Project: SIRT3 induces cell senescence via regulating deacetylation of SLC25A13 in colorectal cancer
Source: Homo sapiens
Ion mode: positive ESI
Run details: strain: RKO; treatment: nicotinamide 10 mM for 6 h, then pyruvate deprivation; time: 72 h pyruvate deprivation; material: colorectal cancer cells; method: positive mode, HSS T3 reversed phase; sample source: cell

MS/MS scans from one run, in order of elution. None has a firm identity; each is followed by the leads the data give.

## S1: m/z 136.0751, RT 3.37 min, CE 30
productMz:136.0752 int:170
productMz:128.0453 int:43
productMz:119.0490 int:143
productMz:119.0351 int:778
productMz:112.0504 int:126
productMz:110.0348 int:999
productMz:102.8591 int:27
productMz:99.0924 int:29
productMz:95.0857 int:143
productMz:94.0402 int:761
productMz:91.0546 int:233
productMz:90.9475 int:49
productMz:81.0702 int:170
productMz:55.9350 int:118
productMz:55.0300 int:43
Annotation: Composition C8H10NO+; not identified further. May be an in-source fragment. The spectrum may be mixed.

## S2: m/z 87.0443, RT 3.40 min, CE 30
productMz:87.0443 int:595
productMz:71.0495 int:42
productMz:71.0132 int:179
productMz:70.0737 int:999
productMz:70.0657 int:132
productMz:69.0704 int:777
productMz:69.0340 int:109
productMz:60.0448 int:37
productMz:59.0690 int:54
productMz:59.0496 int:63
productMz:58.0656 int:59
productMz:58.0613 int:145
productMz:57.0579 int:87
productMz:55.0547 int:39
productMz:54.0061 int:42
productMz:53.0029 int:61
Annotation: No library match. No formula scored well. Low-mass fragments fit 71.0132 C3H3O2+, 69.0340 C4H5O+, 59.0496 C3H7O+. The spectrum may be mixed.

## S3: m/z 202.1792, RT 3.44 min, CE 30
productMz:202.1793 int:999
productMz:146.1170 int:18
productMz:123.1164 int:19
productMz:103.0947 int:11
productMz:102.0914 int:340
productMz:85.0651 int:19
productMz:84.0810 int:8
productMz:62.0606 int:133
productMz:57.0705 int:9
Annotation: Likely 4-Hydroxy-1-(2-hydroxyethyl)-2,2,6,6-tetramethylpiperidine, CC1(C)CC(O)CC(C)(C)N1CCO (C11H23NO2, [M+H]+). Likely class: Piperidines.
Candidates for C11H23NO2 [M+H]+, with the chance of each: 78% 4-Hydroxy-1-(2-hydroxyethyl)-2,2,6,6-tetramethylpiperidine, CC1(C)CC(O)CC(C)(C)N1CCO | 4% 1-(2-hydroxyethyl)-2,2,5,6-tetramethylpiperidin-4-ol, CC1C(O)CC(C)(C)N(CCO)C1C | 4% 1-(2-hydroxyethyl)-2,2,5,5-tetramethylpiperidin-4-ol, CC1(C)CN(CCO)C(C)(C)CC1O | 14% none of these
Assigned peaks: 202.1793 C11H24NO2+ (precursor) | 146.1170 C7H16NO2+ loss of C4H8 | 123.1164 C9H15+ loss of C2H9NO2 | 102.0914 C5H12NO+ loss of C6H12O | 85.0651 C5H9O+ loss of C6H15NO | 62.0606 C2H8NO+ loss of C9H16O

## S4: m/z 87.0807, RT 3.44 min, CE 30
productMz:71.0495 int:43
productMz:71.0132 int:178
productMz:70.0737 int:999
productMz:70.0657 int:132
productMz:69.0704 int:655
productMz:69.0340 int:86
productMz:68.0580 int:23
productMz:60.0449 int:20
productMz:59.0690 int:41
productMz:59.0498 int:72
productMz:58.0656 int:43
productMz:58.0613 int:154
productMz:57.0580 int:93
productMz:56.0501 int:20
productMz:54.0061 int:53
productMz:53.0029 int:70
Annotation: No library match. No formula scored well. Precursor loses H2O to 69.0704. Low-mass fragments fit 69.0704 C5H9+. The spectrum may be mixed.

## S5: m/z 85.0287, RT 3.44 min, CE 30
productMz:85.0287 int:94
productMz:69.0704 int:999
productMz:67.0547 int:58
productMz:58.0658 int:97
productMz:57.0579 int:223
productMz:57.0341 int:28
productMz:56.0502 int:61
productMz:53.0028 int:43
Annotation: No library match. No formula scored well. The spectrum may be mixed.

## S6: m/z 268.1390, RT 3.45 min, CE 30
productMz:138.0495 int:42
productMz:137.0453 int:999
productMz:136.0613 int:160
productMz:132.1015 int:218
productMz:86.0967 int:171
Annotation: Likely formula C11H17N5O3 ([M+H]+, ion C11H18N5O3+). Likely class: Carboxylic acids and derivatives.
Assigned peaks: 137.0453 C5H5N4O+ loss of C6H13NO2 | 136.0613 C5H6N5+ loss of C6H12O3 | 132.1015 C6H14NO2+ loss of C5H4N4O | 86.0967 C5H12N+ loss of C6H6N4O3

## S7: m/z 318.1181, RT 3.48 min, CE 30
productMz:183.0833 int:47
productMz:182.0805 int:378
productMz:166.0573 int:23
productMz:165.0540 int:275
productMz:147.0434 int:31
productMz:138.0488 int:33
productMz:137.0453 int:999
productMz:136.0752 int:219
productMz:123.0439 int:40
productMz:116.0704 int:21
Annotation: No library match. Candidate ion formulas, none certain: C14H16N5O4+ (score 0.83, explains 89%); C14H24NO3S2+ (score 0.17, explains 91%). If right, neutral C14H15N5O4, [M+H]+. Assuming C14H16N5O4+: peaks explained: 182.0805 C9H12NO3+, 165.0540 C9H9O3+, 137.0453 C5H5N4O+, 136.0752 C8H10NO+.

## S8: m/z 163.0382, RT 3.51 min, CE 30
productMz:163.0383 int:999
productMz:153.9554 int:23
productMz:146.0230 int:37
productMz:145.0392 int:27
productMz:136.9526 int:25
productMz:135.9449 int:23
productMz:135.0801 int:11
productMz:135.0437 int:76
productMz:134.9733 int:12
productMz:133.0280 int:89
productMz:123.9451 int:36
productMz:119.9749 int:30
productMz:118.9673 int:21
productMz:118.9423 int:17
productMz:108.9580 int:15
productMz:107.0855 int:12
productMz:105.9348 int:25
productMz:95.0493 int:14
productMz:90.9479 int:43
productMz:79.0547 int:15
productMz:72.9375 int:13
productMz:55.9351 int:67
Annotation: Composition C9H7O3+; not identified further.

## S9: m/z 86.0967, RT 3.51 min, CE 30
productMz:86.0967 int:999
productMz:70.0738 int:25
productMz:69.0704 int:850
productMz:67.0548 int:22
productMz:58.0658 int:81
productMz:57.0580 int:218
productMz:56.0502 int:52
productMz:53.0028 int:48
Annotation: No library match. No formula scored well. Precursor loses NH3 to 69.0704. Low-mass fragments fit 69.0704 C5H9+.

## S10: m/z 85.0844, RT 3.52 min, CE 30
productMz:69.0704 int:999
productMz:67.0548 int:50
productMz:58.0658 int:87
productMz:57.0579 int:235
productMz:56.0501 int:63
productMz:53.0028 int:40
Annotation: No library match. No formula scored well. The spectrum may be mixed.

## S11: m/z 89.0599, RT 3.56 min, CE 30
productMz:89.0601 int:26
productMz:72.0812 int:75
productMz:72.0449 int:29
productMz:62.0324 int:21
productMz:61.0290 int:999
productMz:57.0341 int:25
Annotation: Likely formula C4H8O2 ([M+H]+, ion C4H9O2+).
Candidates for C4H8O2 [M+H]+, with the chance of each: 41% Ethyl acetate, CCOC(C)=O | 5% 2-methoxy-3-methyloxirane, COC1OC1C | 4% 2-methyloxetan-2-ol, CC1(O)CCO1 | 50% none of these
Assigned peaks: 89.0601 C4H9O2+ (precursor) | 61.0290 C2H5O2+ loss of C2H4

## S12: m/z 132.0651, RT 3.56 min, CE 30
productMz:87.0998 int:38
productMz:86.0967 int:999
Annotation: Best ion formula, uncertain: C5H10NO3+. Some main peaks are unassigned, so the spectrum may be mixed. The spectrum may be mixed.

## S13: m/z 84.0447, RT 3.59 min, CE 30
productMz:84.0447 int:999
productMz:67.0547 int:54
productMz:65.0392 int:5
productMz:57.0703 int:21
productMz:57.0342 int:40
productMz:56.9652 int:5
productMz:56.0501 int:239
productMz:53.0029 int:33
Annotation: Likely formula C4H5NO ([M+H]+, ion C4H6NO+). The spectrum may be mixed.
Assigned peaks: 84.0447 C4H6NO+ (precursor) | 57.0342 C3H5O+ loss of HCN | 56.0501 C3H6N+ loss of CO | 53.0029 C3HO+ loss of CH5N

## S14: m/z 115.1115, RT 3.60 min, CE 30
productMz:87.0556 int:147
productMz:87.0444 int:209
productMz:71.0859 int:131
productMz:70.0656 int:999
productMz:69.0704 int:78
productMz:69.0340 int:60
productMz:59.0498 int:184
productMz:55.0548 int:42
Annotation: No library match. No formula scored well. Precursor loses C4H8 to 59.0498. Low-mass fragments fit 71.0859 C5H11+, 70.0656 C4H8N+, 69.0704 C5H9+.

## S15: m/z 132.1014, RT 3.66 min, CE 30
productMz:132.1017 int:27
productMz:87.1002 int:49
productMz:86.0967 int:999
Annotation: [M+H]+ of C6H13NO2; a weak lead is Leucine, CC(C)CC(N)C(=O)O or something close to it. Likely class: Carboxylic acids and derivatives.
Candidates for C6H13NO2 [M+H]+, with the chance of each: 56% Leucine, CC(C)CC(N)C(=O)O | 8% Isoleucine, CCC(C)C(N)C(=O)O | 36% none of these
Assigned peaks: 132.1017 C6H14NO2+ (precursor) | 86.0967 C5H12N+ loss of CH2O2

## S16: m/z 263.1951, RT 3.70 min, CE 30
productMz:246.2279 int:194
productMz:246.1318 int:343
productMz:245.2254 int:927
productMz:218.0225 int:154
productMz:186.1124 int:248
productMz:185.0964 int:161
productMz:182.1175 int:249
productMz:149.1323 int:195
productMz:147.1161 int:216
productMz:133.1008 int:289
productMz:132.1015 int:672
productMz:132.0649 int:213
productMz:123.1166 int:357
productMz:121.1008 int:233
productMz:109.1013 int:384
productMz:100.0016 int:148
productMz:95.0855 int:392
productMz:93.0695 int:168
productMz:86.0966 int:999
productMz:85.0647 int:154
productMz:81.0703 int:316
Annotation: Best ion formula, uncertain: C12H27N2O4+. A better scan would help confirm this.
Assigned peaks: 186.1124 C9H16NO3+ loss of C3H11NO | 182.1175 C10H16NO2+ loss of C2H11NO2 | 149.1323 C11H17+ loss of CH10N2O4 | 147.1161 C11H15+ loss of CH12N2O4 | 133.1008 C10H13+ loss of C2H14N2O4 | 132.1015 C6H14NO2+ loss of C6H13NO2 | 132.0649 C5H10NO3+ loss of C7H17NO | 123.1166 C9H15+ loss of C3H12N2O4 | 121.1008 C9H13+ loss of C3H14N2O4 | 109.1013 C8H13+ loss of C4H14N2O4 | 95.0855 C7H11+ loss of C5H16N2O4 | 93.0695 C7H9+ loss of C5H18N2O4 | 86.0966 C5H12N+ loss of C7H15NO4 | 85.0647 C5H9O+ loss of C7H18N2O3 | 81.0703 C6H9+ loss of C6H18N2O4

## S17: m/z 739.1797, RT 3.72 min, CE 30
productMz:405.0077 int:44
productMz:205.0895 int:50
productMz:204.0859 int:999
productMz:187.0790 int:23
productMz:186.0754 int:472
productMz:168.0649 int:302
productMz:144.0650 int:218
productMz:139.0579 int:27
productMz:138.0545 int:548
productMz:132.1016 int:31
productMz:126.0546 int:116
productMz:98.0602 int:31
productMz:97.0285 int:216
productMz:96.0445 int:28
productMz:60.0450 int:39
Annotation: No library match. No formula scored well. Low-mass fragments fit 144.0650 C6H10NO3+, 126.0546 C6H8NO2+, 97.0285 C5H5O2+.

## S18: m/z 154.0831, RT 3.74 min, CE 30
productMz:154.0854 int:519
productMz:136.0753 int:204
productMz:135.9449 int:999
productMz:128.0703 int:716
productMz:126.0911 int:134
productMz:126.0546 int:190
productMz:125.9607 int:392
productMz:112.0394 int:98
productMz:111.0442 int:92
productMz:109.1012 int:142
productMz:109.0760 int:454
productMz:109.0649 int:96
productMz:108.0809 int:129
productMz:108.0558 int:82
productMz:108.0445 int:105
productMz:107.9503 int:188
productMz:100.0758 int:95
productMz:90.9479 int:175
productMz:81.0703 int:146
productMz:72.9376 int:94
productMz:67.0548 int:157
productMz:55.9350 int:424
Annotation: Composition C6H13NNaO2+; not identified further. This ion alone may not settle the call.

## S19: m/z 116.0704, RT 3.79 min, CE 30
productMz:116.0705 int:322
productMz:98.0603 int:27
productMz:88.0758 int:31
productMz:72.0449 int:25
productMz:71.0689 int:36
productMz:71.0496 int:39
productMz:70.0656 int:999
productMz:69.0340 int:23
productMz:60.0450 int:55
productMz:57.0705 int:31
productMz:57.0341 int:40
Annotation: Likely Proline, O=C(O)C1CCCN1 (C5H9NO2, [M+H]+). Likely class: Carboxylic acids and derivatives.
Candidates for C5H9NO2 [M+H]+, with the chance of each: 88% Proline, O=C(O)C1CCCN1 | 12% none of these
Assigned peaks: 116.0705 C5H10NO2+ (precursor) | 70.0656 C4H8N+ pyrrolinium (proline/pyrrolidine immonium) | 60.0450 C2H6NO+ loss of C3H4O

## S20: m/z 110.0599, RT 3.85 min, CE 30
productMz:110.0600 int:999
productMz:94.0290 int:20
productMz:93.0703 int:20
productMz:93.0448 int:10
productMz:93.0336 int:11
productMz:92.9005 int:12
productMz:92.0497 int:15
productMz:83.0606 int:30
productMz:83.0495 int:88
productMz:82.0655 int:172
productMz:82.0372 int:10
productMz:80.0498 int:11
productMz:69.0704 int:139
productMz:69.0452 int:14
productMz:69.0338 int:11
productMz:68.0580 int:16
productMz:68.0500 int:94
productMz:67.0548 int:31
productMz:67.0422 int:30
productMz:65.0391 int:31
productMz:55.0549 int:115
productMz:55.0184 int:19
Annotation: Likely formula C6H7NO ([M+H]+, ion C6H8NO+).
Assigned peaks: 110.0600 C6H8NO+ (precursor) | 94.0290 C5H4NO+ loss of CH4 | 93.0336 C6H5O+ loss of NH3 | 92.0497 C6H6N+ loss of H2O | 83.0495 C5H7O+ loss of HCN | 82.0655 C5H8N+ loss of CO | 80.0498 C5H6N+ loss of CH2O | 69.0338 C4H5O+ loss of C2H3N | 68.0500 C4H6N+ loss of C2H2O | 67.0548 C5H7+ loss of HNCO | 65.0391 C5H5+ loss of CH3NO | 55.0549 C4H7+ loss of C2HNO | 55.0184 C3H3O+ loss of C3H5N

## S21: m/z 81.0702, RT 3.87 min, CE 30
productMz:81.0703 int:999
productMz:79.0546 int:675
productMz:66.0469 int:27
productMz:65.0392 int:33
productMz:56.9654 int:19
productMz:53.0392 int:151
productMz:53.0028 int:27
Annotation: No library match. No formula scored well. Precursor loses C2H4 to 53.0392. Low-mass fragments fit 79.0546 C6H7+.

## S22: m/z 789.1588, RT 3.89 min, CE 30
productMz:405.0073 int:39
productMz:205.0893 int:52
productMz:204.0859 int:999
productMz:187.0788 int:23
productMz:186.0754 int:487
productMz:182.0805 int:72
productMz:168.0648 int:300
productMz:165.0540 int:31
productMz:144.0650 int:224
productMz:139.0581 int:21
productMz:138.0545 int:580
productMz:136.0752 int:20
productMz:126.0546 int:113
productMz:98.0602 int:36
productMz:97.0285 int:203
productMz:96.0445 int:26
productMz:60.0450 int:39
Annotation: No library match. No formula scored well. Low-mass fragments fit 144.0650 C6H10NO3+, 126.0546 C6H8NO2+, 97.0285 C5H5O2+.
